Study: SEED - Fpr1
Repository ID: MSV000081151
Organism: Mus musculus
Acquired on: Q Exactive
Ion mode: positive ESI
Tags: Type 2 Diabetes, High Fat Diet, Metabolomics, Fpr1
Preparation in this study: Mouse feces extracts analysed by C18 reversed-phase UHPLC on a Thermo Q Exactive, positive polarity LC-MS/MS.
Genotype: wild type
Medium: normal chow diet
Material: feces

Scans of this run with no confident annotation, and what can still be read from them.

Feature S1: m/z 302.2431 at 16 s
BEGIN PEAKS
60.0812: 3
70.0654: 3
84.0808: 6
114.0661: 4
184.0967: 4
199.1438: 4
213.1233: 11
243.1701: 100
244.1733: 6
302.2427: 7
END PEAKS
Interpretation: Mass differences fit C3H9N to 243.1701. Ion formula probably C15H32N3O3+. Confidence 0.64.

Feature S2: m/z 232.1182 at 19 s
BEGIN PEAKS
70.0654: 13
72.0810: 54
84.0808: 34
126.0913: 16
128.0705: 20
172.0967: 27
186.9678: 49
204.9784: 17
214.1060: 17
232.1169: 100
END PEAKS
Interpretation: Mass differences fit C2H4O2 to 172.0967, C6H10O5 to 70.0654. Likely formula C10H17NO5 ([M+H]+, ion C10H18NO5+). Confidence 0.81.

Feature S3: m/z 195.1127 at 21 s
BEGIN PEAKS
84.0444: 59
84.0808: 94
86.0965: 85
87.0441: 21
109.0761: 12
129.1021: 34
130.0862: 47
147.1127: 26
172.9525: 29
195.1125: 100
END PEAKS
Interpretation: Peaks explained: 86.0965 C5H12N+, 84.0808 C5H10N+, 84.0444 C4H6NO+. Likely formula C10H14N2O2 ([M+H]+, ion C10H15N2O2+). Confidence 0.79.

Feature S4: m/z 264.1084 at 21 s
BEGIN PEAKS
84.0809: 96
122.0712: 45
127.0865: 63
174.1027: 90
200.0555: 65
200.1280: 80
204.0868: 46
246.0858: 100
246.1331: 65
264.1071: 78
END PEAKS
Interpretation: Mass differences fit C2H4O2 to 204.0868. By mass alone: 127.0865 C6H11N2O+, 122.0712 C6H8N3+, 84.0809 C5H10N+. No formula scored well. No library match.

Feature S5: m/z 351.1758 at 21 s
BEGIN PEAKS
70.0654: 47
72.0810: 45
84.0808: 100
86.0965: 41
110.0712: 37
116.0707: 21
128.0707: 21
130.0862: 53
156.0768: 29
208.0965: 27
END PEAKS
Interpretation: By mass alone: 130.0862 C6H12NO2+, 128.0707 C6H10NO2+, 116.0707 C5H10NO2+, 110.0712 C5H8N3+, 86.0965 C5H12N+, 84.0808 C5H10N+, 72.0810 C4H10N+, 70.0654 C4H8N+. Tentative formulas, best first: C14H27N2O8+ (score 0.45, explains 85%). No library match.

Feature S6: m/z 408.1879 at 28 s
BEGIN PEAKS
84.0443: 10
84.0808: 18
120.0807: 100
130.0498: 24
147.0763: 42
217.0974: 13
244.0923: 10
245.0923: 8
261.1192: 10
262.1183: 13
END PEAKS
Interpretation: [M+H]+ of C18H25N5O6; probably Phe-Asn-Gln, NC(=O)CCC(NC(=O)C(CC(N)=O)NC(=O)C(N)Cc1ccccc1)C(=O)O or a near isomer. Class: Polypeptides. Confidence 0.76.
Possible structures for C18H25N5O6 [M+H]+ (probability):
0.76 Phe-Asn-Gln, NC(=O)CCC(NC(=O)C(CC(N)=O)NC(=O)C(N)Cc1ccccc1)C(=O)O
0.24 none of these

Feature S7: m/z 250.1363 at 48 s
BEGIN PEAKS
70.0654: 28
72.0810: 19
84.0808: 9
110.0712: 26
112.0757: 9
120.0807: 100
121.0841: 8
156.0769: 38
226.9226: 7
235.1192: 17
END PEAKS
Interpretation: By mass alone: 120.0807 C8H10N+, 110.0712 C5H8N3+, 84.0808 C5H10N+, 72.0810 C4H10N+, 70.0654 C4H8N+. No formula scored well. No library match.

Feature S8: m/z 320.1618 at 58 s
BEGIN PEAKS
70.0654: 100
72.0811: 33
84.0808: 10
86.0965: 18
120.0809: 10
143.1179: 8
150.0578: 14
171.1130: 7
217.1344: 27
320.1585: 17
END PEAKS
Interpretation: Assigned ions: 72.0811 C4H10N+, 70.0654 C4H8N+. [M+H]+ of C16H21N3O4; probably Pro-Phe-Gly, O=C(O)CNC(=O)C(Cc1ccccc1)NC(=O)C1CCCN1 or a near isomer. Confidence 0.72.
Possible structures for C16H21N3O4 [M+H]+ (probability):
0.72 Pro-Phe-Gly, O=C(O)CNC(=O)C(Cc1ccccc1)NC(=O)C1CCCN1
0.28 none of these

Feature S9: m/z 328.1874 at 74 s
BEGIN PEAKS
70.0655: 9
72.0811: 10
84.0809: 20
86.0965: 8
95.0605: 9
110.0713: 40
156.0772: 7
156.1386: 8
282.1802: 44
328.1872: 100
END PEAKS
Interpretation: Likely formula C15H25N3O5 ([M+H]+, ion C15H26N3O5+). Class: Carboxylic acids and derivatives. Confidence 0.89.
Possible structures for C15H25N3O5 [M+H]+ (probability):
0.11 O=C(CCCCCCC(O)CO)NC(Cc1cnc[nH]1)C(=O)O (in silico)
0.89 none of these

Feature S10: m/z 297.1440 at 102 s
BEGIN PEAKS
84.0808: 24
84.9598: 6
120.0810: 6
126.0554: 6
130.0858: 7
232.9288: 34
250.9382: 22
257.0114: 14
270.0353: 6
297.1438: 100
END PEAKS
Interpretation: Ion formula probably C14H21N2O5+. Another ion of the same compound would help confirm this.

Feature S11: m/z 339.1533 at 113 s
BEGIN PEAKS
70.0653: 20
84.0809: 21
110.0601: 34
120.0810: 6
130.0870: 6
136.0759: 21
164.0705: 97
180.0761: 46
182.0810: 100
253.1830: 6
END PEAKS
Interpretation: By mass alone: 136.0759 C8H10NO+, 130.0870 C6H12NO2+, 120.0810 C8H10N+, 110.0601 C6H8NO+, 84.0809 C5H10N+, 70.0653 C4H8N+. No formula scored well. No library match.

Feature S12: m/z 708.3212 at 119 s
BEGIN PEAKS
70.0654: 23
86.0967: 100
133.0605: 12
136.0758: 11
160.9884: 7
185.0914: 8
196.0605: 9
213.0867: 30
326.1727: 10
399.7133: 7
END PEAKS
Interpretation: By mass alone: 136.0758 C8H10NO+, 86.0967 C5H12N+, 70.0654 C4H8N+. No formula scored well. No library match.

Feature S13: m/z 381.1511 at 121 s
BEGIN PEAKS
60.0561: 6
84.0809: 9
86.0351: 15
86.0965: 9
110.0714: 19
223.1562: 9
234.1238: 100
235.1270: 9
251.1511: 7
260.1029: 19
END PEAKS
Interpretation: By mass alone: 86.0965 C5H12N+, 84.0809 C5H10N+. No formula scored well. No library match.

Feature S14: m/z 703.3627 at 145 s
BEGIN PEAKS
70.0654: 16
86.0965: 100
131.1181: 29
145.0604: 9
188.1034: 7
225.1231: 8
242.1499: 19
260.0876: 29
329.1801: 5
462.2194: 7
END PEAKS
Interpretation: Likely formula C29H50N8O12 ([M+H]+, ion C29H51N8O12+). Confidence 0.90.

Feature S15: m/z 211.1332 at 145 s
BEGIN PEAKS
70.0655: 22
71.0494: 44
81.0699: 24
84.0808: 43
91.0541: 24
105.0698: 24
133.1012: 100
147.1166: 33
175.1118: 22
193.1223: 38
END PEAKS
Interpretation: Mass differences fit H2O to 193.1223, 2 H2O to 175.1118, CH2O2 + H2O to 147.1166. By mass alone: 147.1166 C11H15+, 133.1012 C10H13+, 105.0698 C8H9+, 91.0541 C7H7+, 81.0699 C6H9+, 71.0494 C4H7O+. No formula scored well. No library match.

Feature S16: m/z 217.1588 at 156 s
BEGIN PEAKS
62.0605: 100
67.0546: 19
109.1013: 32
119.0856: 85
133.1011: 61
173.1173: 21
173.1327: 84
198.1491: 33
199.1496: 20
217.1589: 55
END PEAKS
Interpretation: Mass differences fit H2O to 199.1496. Fragments: 173.1327 C13H17+, 133.1011 C10H13+, 119.0856 C9H11+, 109.1013 C8H13+. The ion is C15H21O+. Confidence 0.98.

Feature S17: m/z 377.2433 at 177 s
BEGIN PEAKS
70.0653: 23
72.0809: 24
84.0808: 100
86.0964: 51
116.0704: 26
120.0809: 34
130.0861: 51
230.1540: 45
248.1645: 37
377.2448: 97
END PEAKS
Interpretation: Tentative formulas, best first: C21H33N2O4+ (score 0.79, explains 97%). The first would be C21H32N2O4 as [M+H]+. Assuming C21H33N2O4+: peaks explained: 130.0861 C6H12NO2+, 84.0808 C5H10N+. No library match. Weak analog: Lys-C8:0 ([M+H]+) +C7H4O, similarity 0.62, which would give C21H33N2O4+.

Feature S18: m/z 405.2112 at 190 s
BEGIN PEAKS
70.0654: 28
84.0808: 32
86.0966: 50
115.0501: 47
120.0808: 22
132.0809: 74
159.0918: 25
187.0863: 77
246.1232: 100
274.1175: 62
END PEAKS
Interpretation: [M+H]+ of C20H28N4O5; a weak lead is CCC(C)C(NC(=O)C(Cc1c[nH]c2ccccc12)NC(=O)C(N)CO)C(=O)O or something close to it. Class: Carboxylic acids and derivatives. Confidence 0.52.
Possible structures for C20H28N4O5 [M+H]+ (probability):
0.13 CCC(C)C(NC(=O)C(Cc1c[nH]c2ccccc12)NC(=O)C(N)CO)C(=O)O
0.10 CC(C)CC(NC(=O)C(Cc1c[nH]c2ccccc12)NC(=O)C(N)CO)C(=O)O
0.77 none of these

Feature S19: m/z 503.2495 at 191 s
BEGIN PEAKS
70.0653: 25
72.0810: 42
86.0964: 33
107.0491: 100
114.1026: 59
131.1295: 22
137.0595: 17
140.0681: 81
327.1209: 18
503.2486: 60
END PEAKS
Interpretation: By mass alone: 131.1295 C5H15N4+, 114.1026 C5H12N3+, 107.0491 C7H7O+, 86.0964 C5H12N+, 72.0810 C4H10N+, 70.0653 C4H8N+. No formula scored well. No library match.

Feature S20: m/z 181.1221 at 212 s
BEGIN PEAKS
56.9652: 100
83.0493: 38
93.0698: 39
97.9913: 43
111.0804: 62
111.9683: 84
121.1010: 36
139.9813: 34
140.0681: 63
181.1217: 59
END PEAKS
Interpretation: Mass differences fit C2H4O2 to 121.1010. The ion is C11H17O2+. Some main peaks are unassigned, so the spectrum may be mixed.

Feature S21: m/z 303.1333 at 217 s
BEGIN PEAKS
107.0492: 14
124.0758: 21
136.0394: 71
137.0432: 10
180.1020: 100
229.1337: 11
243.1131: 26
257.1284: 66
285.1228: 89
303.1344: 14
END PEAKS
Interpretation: Mass differences fit H2O to 285.1228, CH2O2 to 257.1284, C2H4O2 to 243.1131, C2H2O3 to 229.1337. The ion is C16H19N2O4+. A better scan would help confirm this. Confidence 0.95.

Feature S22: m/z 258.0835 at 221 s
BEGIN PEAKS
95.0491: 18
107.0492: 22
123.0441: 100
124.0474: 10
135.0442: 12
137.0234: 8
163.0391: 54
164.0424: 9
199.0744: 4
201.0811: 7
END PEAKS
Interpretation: [M+H]+ of C15H12O4; best candidate, uncertain: Dihydrodaidzein, O=C1c2ccc(O)cc2OCC1c1ccc(O)cc1. The selected precursor is its M+1 isotope peak. Confidence 0.67.

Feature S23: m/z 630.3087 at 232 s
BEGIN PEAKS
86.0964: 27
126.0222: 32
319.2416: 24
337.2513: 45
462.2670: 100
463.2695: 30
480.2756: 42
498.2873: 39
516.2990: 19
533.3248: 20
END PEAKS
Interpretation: The ion is C26H52N3O10S2+. Another ion of the same compound would help confirm this. Confidence 0.92.

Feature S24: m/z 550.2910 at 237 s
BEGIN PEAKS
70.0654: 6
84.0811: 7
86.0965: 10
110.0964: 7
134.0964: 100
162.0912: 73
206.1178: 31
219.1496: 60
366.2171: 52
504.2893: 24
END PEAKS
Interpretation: Tentative formulas, best first: C31H40N3O6+ (score 0.81, explains 85%). The first would be C31H39N3O6 as [M+H]+. Assuming C31H40N3O6+: fragment formulas: 366.2171 C22H28N3O2+, 219.1496 C13H19N2O+, 206.1178 C12H16NO2+, 162.0912 C10H12NO+, 134.0964 C9H12N+, 86.0965 C5H12N+. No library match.

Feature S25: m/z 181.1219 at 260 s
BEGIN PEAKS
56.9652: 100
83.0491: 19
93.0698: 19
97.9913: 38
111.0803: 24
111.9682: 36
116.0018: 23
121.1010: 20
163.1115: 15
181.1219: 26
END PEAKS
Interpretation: Mass differences fit H2O to 163.1115, C2H4O2 to 121.1010. The ion is C11H17O2+. Some main peaks are unassigned, so the spectrum may be mixed.

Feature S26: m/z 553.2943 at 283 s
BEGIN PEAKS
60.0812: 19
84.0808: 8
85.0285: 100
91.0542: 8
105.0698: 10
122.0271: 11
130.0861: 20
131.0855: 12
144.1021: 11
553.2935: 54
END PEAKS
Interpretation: By mass alone: 144.1021 C7H14NO2+, 131.0855 C10H11+, 105.0698 C8H9+, 91.0542 C7H7+, 85.0285 C4H5O2+, 84.0808 C5H10N+, 60.0812 C3H10N+. Tentative formulas, best first: C28H45N2O7S+ (score 0.15, explains 100%). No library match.

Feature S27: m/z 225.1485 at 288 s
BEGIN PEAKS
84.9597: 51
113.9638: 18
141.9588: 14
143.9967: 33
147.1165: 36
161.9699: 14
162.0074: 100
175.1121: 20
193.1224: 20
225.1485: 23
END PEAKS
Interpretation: Mass differences fit CH4O to 193.1224. The ion is C13H21O3+. Another ion of the same compound would help confirm this. Some main peaks are unassigned, so the spectrum may be mixed.

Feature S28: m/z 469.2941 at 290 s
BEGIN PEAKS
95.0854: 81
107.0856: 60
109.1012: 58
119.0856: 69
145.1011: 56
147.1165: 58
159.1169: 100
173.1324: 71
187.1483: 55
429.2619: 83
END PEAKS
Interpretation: Ion formula probably C29H41O5+. Another ion of the same compound would help confirm this. Confidence 0.84.

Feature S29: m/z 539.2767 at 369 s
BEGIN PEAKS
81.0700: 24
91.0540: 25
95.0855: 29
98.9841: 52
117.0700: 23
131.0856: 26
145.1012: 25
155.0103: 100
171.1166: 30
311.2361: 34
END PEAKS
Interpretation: A weak lead: LPG 22:6, C28H45O9P, [M+H-H2O]+. Another ion of the same compound would help confirm this. Confidence 0.54.

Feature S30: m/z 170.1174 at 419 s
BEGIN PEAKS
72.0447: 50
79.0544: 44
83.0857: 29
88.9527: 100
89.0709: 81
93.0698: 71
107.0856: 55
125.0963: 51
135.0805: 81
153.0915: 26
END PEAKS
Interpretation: Mass differences fit NH3 to 153.0915, H2O + NH3 to 135.0805, CH3NO to 125.0963, C3H9NO2 to 79.0544. Fragment formulas: 135.0805 C9H11O+, 107.0856 C8H11+, 93.0698 C7H9+. The ion is C9H16NO2+. Confidence 0.99.

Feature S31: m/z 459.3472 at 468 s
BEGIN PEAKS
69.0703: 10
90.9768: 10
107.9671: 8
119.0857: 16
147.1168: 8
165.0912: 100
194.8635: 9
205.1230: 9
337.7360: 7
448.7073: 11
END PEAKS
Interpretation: Ion formula probably C29H47O4+. A better scan would help confirm this. Confidence 0.76.

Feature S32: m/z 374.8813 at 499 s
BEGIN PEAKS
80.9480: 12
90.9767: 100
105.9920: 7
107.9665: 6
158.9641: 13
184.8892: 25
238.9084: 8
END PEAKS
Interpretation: Reads as inorganic or metal-containing ion. Confidence 0.80.
